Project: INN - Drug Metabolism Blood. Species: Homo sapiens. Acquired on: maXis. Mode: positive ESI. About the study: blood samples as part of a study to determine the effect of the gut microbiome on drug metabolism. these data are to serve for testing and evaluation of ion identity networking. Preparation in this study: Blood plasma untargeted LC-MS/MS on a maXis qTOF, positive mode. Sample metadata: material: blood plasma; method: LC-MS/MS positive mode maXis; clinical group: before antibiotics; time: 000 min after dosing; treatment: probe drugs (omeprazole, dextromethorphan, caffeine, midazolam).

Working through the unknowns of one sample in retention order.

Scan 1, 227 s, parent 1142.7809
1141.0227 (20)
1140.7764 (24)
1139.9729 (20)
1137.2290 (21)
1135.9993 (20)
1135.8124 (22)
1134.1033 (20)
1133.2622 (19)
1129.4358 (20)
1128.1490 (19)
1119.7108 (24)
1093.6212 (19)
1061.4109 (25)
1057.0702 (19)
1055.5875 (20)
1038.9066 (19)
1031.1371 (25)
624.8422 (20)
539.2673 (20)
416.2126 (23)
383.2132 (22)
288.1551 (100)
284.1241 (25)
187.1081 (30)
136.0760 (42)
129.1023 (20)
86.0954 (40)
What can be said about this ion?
Fragments with one fitting formula: 136.0760 C8H10NO+, 129.1023 C6H13N2O+. Often a marker: 136.0760 (tyrosine immonium); isomers are possible. No confident formula. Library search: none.

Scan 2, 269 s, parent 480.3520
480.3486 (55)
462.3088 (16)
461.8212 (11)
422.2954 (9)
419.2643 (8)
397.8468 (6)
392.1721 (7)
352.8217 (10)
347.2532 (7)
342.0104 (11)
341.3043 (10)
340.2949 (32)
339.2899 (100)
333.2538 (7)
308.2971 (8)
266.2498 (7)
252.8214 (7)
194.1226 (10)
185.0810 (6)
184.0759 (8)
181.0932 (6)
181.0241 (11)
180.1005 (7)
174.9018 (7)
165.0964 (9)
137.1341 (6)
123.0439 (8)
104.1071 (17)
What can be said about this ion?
Fragments with one fitting formula: 123.0439 C7H7O2+, 104.1071 C5H14NO+. Often a marker: 104.1071 (choline); isomers are possible. No confident formula. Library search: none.

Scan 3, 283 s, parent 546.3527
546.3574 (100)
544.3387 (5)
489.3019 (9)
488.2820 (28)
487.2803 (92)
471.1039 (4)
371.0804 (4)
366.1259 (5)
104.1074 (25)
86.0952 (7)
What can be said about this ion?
Fragments with one fitting formula: 104.1074 C5H14NO+. Often a marker: 104.1074 (choline); isomers are possible. Formula candidates: C26H54NNaO7P+, score 0.13. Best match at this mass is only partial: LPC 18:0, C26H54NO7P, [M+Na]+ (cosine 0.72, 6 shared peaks).

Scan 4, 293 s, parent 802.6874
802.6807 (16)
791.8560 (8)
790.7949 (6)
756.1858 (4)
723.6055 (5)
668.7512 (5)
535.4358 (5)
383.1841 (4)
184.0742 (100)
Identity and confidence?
Tentative composition C46H94N2O6P+. The selected precursor is its M+1 isotope peak.

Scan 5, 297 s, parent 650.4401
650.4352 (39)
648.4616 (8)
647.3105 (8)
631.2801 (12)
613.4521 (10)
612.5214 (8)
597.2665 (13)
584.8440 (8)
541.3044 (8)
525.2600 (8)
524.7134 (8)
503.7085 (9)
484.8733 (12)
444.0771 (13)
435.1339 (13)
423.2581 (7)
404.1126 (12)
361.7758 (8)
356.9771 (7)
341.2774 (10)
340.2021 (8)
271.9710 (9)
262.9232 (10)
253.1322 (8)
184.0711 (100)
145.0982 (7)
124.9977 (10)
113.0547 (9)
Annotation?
Tentative composition C33H65NO9P+.

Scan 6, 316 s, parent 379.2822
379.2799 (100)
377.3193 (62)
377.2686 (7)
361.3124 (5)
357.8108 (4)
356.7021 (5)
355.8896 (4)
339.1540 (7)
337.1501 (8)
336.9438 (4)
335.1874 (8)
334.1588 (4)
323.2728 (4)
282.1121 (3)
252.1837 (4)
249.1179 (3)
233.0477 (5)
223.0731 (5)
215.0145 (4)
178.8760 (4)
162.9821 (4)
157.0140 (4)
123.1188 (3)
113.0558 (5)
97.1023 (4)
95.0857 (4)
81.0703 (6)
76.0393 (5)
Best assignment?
Fragments with one fitting formula: 95.0857 C7H11+, 81.0703 C6H9+, 76.0393 C2H6NO2+. No confident formula. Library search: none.

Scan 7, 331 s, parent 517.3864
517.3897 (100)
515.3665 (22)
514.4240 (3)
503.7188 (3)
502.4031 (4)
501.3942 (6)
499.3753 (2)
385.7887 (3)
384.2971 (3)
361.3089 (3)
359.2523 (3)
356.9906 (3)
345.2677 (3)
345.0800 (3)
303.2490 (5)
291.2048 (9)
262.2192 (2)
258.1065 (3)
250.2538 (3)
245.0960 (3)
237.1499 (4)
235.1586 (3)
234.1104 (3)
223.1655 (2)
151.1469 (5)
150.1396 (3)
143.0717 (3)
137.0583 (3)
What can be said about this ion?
Precursor loses H2O to 499.3753. No confident formula. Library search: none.

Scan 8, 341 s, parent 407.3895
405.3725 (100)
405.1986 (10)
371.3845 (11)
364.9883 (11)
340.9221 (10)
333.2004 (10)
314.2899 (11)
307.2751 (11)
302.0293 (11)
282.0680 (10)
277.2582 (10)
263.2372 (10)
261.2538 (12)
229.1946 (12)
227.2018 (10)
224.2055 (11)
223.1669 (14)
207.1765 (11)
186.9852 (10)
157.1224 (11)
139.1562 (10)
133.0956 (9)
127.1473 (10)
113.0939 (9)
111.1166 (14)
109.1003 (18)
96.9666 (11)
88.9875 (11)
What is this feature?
Fragments with one fitting formula: 157.1224 C9H17O2+, 127.1473 C9H19+, 111.1166 C8H15+, 109.1003 C8H13+. Formula candidates: C27H51O2+, score 0.28. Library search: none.

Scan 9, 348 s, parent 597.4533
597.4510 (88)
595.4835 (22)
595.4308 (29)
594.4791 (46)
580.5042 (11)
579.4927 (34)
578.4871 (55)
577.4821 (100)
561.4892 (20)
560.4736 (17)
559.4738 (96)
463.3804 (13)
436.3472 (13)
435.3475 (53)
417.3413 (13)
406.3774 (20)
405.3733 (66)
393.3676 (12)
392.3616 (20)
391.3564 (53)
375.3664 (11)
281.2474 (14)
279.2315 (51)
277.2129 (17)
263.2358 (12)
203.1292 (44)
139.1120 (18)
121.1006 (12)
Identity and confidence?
Fragments with one fitting formula: 139.1120 C9H15O+, 121.1006 C9H13+. No confident formula. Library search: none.

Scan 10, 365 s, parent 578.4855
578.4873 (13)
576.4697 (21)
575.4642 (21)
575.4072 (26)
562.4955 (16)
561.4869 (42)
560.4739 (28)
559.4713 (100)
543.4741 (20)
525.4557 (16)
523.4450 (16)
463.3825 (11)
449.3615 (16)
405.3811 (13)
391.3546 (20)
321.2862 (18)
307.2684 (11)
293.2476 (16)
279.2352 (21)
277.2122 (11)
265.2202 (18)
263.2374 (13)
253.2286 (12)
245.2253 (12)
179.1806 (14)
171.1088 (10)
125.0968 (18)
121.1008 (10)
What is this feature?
Tentative composition C36H65O5+. The selected precursor is its M+1 isotope peak.

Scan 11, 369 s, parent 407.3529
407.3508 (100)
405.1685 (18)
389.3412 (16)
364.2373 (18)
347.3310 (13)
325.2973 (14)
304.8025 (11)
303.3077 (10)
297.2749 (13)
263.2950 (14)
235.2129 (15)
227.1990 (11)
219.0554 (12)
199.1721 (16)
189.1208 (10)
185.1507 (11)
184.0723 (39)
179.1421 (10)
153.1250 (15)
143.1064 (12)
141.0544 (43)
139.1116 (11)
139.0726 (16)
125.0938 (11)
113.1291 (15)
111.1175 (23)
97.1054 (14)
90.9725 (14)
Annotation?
Precursor loses H2O to 389.3412, C2H4O2 to 347.3310. Fragments with one fitting formula: 143.1064 C8H15O2+, 141.0544 C7H9O3+, 139.1116 C9H15O+. No confident formula. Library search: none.

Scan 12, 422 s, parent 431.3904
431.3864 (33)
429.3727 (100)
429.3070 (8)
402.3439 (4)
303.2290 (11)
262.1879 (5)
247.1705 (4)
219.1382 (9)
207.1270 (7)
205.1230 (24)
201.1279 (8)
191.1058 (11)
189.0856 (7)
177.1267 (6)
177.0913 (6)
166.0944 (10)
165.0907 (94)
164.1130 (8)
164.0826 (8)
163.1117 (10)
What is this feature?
Ion C29H51O2+, likely [M+H]+ of C29H50O2; structure open. Class: Prenol lipids. Confidence 0.93.
Candidates for C29H50O2 [M+H]+, with the chance of each: alpha-Tocopherol, Cc1c(C)c2c(c(C)c1O)CCC(C)(CCCC(C)CCCC(C)CCCC(C)C)O2, p=0.24; 2-hexadecyl-2,5,7,8-tetramethyl-3,4-dihydrochromen-6-ol, CCCCCCCCCCCCCCCCC1(C)CCc2c(C)c(O)c(C)c(C)c2O1, p=0.14; Cc1c(C)c2c(c(C)c1O)CC(CCCC(C)CCCC(C)CCCC(C)C)C(C)O2, p=0.12; CCc1c(O)cc(C)c2c1CCC(C)(CCCC(C)CCCC(C)CCCC(C)C)O2, p=0.07; CC(=CCCC(C)CCCC(C)CCCC(C)C)CCc1c(C)c(O)c(C)c(C)c1O, p=0.04; something else, p=0.39
Fragment ions: m/z 431.3864 precursor; m/z 219.1382 C14H19O2+; m/z 205.1230 C13H17O2+; m/z 201.1279 C14H17O+; m/z 191.1058 C12H15O2+; m/z 177.1267 C12H17O+; m/z 177.0913 C11H13O2+; m/z 165.0907 C10H13O2+; m/z 163.1117 C11H15O+

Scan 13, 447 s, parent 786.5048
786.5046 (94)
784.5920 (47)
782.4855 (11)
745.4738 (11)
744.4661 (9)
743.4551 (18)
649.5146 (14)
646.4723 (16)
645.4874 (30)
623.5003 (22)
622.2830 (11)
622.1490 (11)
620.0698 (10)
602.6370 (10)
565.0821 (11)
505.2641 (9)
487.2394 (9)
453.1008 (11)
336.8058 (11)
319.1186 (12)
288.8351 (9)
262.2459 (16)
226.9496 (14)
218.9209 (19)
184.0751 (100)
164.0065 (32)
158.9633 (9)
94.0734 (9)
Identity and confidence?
Tentative composition C43H74NNaO8P+.

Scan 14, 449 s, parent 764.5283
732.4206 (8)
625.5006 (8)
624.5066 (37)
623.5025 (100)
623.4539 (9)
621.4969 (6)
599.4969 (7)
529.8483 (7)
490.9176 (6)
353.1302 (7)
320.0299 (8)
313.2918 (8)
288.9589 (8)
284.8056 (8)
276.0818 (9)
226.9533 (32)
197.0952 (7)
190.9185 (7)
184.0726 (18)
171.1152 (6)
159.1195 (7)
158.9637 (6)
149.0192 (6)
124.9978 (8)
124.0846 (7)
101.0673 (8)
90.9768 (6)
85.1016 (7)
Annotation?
Fragments with one fitting formula: 85.1016 C6H13+. No confident formula. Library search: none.
